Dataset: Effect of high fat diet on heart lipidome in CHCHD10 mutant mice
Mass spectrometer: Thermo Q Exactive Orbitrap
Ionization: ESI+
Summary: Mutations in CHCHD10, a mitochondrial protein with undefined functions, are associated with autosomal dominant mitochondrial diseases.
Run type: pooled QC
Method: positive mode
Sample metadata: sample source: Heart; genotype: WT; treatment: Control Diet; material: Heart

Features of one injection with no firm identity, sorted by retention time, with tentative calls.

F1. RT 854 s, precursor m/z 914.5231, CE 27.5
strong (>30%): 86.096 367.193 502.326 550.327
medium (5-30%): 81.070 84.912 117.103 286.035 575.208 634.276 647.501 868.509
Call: Low-mass fragments fit 117.103 C5H13N2O+, 86.096 C5H12N+, 81.070 C6H9+. Often a marker: 86.096 (leucine or isoleucine immonium); isomers are possible.

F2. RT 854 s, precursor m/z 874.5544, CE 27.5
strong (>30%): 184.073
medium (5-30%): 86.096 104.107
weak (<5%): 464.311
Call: Low-mass fragments fit 104.107 C5H14NO+, 86.096 C5H12N+. The spectrum may be mixed.

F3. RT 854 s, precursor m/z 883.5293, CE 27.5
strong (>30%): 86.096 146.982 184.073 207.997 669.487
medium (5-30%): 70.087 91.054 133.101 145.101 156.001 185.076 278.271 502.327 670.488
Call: Low-mass fragments fit 145.101 C11H13+, 133.101 C10H13+, 91.054 C7H7+, 86.096 C5H12N+.
